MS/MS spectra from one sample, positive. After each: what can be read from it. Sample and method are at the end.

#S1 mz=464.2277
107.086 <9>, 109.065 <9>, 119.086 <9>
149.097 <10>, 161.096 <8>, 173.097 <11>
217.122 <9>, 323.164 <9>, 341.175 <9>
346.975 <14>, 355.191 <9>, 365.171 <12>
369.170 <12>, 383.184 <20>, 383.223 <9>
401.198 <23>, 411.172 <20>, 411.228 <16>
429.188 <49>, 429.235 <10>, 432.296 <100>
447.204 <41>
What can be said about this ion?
Ion C24H34NO8+, likely [M+NH4]+ of C24H30O8; structure open. It comes off at 434 s.

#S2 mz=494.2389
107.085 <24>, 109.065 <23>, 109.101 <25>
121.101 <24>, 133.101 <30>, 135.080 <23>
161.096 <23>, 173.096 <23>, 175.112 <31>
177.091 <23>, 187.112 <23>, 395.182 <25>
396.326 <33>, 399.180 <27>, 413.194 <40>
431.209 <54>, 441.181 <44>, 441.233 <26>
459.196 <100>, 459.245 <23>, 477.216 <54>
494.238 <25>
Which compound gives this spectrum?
Ion C25H36NO9+, likely [M+NH4]+ of C25H32O9; structure open. Estimated probability 0.97. It comes off at 437 s.
Assigned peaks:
107.085 = C8H11+
109.065 = C7H9O+
109.101 = C8H13+
121.101 = C9H13+
133.101 = C10H13+
135.080 = C9H11O+
161.096 = C11H13O+
173.096 = C12H13O+
175.112 = C12H15O+
177.091 = C11H13O2+
187.112 = C13H15O+
399.180 = C23H27O6+
494.238 = C25H36NO9+ (precursor)

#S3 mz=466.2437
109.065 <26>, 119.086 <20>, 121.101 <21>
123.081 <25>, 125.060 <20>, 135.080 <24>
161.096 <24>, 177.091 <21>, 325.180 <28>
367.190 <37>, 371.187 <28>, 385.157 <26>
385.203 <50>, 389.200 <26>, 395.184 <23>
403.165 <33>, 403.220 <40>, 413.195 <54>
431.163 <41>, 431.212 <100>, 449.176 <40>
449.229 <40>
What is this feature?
Ion formula C24H36NO8+; adduct and structure open. Estimated probability 0.99. It comes off at 440 s.
Assigned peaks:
109.065 = C7H9O+
119.086 = C9H11+
121.101 = C9H13+
123.081 = C8H11O+
125.060 = C7H9O2+
135.080 = C9H11O+
161.096 = C11H13O+
177.091 = C11H13O2+
325.180 = C21H25O3+
367.190 = C23H27O4+
395.184 = C24H27O5+
403.220 = C19H33NO8+•
413.195 = C24H29O6+

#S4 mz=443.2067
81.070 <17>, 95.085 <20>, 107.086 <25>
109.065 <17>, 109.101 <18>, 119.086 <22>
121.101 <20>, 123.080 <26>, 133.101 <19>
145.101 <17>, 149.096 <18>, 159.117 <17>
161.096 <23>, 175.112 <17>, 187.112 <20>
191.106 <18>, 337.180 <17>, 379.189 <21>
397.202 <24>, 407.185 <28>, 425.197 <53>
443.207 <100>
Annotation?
Ion C25H31O7+, likely [M+H]+ of C25H30O7; structure open. Estimated probability 0.84. It comes off at 440 s.
Assigned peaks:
81.070 = C6H9+
95.085 = C7H11+
107.086 = C8H11+
109.065 = C7H9O+
109.101 = C8H13+
119.086 = C9H11+
121.101 = C9H13+
123.080 = C8H11O+
133.101 = C10H13+
145.101 = C11H13+
149.096 = C10H13O+
159.117 = C12H15+
161.096 = C11H13O+
175.112 = C12H15O+
187.112 = C13H15O+
191.106 = C12H15O2+
337.180 = C22H25O3+
379.189 = C24H27O4+
407.185 = C25H27O5+
443.207 = C25H31O7+ (precursor)

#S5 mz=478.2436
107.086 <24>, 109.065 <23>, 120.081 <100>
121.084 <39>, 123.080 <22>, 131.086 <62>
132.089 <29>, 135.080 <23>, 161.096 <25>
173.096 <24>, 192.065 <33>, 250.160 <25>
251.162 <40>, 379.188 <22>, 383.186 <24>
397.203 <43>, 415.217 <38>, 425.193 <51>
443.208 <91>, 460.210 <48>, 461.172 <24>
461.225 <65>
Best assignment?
Ion formula C25H36NO8+; adduct and structure open. This scan alone may not settle the call. Estimated probability 0.95. It comes off at 448 s.
Assigned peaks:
107.086 = C8H11+
109.065 = C7H9O+
123.080 = C8H11O+
131.086 = C10H11+
135.080 = C9H11O+
161.096 = C11H13O+
173.096 = C12H13O+
192.065 = C10H10NO3+
250.160 = C18H20N+
383.186 = C23H27O5+
460.210 = C25H32O8+•

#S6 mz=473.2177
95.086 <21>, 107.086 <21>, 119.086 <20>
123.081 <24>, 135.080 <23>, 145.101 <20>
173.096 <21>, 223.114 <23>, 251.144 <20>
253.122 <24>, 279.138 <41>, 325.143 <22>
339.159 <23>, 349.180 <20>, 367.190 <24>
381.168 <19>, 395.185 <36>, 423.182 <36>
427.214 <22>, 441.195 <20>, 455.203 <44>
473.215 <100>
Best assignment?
Ion formula C26H33O8+; adduct and structure open. Estimated probability 0.98. It comes off at 448 s.
Assigned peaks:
95.086 = C7H11+
107.086 = C8H11+
119.086 = C9H11+
123.081 = C8H11O+
135.080 = C9H11O+
145.101 = C11H13+
173.096 = C12H13O+
251.144 = C18H19O+
253.122 = C17H17O2+
279.138 = C19H19O2+
325.143 = C20H21O4+
339.159 = C21H23O4+
349.180 = C23H25O3+
367.190 = C23H27O4+
395.185 = C24H27O5+
473.215 = C26H33O8+ (precursor)

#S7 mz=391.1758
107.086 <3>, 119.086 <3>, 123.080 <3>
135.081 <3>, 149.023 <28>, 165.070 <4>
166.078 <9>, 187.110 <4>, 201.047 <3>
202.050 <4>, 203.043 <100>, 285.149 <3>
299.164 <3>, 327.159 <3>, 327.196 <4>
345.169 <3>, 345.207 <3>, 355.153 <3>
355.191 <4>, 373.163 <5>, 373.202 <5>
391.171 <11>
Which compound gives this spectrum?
Ion formula C21H27O7+; adduct and structure open. This scan alone may not settle the call. Some main peaks are unassigned, so the spectrum may be mixed. It comes off at 449 s.

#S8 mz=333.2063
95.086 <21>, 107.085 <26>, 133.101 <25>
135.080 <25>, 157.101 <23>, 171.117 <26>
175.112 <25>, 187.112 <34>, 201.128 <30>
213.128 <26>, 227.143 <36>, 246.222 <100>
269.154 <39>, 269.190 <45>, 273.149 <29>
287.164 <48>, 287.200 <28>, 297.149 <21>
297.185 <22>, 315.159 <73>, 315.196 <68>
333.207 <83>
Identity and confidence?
Ion C20H29O4+, likely [M+H]+ of C20H28O4; structure open. Estimated probability 0.85. It comes off at 450 s.
Assigned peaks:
95.086 = C7H11+
107.085 = C8H11+
133.101 = C10H13+
135.080 = C9H11O+
157.101 = C12H13+
171.117 = C13H15+
175.112 = C12H15O+
187.112 = C13H15O+
201.128 = C14H17O+
213.128 = C15H17O+
227.143 = C16H19O+
269.154 = C18H21O2+
269.190 = C19H25O+
273.149 = C17H21O3+
287.164 = C18H23O3+
287.200 = C19H27O2+
297.185 = C20H25O2+
315.196 = C20H27O3+
333.207 = C20H29O4+ (precursor)

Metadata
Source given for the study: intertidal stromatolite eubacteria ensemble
Instrument: Q Exactive
Study design: Dissolved organic matter in water from an intertidal stromatolite barrage pool was profiled at ten flagged sites over two days. The data pair with extracts of stromatolite substrate cores from the same site. Site S9 is marine water.
This injection: site: S1; extract: methanol (100%); material: pool water (dissolved organic matter); method: C18 reverse phase, positive ESI, Q Exactive; setting: stromatolite barrage pool
Title: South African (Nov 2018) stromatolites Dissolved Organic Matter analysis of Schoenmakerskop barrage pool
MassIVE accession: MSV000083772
